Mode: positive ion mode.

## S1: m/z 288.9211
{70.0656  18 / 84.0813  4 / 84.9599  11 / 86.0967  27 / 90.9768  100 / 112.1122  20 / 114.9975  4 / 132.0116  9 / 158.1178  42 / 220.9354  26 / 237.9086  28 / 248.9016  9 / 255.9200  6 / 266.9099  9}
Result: Reads as inorganic or metal-containing ion. A better scan would help confirm this. Confidence 0.78. Observed at 1.5 min.

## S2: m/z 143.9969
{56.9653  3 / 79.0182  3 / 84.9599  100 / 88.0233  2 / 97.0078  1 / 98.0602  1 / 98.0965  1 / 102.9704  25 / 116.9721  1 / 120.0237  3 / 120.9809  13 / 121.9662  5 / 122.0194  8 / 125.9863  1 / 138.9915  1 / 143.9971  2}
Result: Reads as inorganic or metal-containing ion. Confidence 0.80. Observed at 1.6 min.

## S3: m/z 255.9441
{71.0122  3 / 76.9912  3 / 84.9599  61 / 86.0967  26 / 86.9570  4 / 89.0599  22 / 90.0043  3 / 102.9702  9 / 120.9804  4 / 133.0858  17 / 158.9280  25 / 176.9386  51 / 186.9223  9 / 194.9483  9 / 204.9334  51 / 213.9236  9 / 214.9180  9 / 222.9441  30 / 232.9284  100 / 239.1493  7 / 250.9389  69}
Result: Reads as inorganic or metal-containing ion. Confidence 0.80. Observed at 1.6 min.

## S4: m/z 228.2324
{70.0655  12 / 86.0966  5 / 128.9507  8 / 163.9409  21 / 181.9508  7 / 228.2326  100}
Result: Reads as inorganic or metal-containing ion. A better scan would help confirm this. Confidence 0.78. Observed at 1.6 min.

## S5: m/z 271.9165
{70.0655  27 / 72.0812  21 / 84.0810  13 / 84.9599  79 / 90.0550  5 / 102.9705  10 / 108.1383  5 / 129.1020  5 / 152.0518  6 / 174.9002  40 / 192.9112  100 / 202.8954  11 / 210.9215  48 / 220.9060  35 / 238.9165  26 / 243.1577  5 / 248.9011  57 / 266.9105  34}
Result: Reads as inorganic or metal-containing ion. Confidence 0.80. Observed at 1.6 min.

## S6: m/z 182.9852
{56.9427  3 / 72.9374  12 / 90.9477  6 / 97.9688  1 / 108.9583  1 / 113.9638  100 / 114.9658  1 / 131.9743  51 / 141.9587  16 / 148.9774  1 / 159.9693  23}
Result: Reads as inorganic or metal-containing ion. Confidence 0.80. Observed at 1.7 min.

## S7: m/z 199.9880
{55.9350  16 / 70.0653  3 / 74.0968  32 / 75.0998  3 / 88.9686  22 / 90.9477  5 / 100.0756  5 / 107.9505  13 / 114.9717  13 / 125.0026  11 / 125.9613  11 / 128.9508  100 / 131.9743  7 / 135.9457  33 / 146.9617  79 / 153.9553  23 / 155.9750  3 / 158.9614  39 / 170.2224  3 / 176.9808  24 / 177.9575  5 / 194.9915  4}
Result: Reads as inorganic or metal-containing ion. Confidence 0.80. Observed at 1.7 min.

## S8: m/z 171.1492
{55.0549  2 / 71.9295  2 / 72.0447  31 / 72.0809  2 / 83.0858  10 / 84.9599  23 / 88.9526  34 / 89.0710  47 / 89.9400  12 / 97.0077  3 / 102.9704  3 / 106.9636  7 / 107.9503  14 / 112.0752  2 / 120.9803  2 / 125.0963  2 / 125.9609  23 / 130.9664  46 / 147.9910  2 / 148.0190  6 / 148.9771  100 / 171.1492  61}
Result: Tentative composition C9H19N2O+. Some main peaks are unassigned, so the spectrum may be mixed. Observed at 1.7 min.
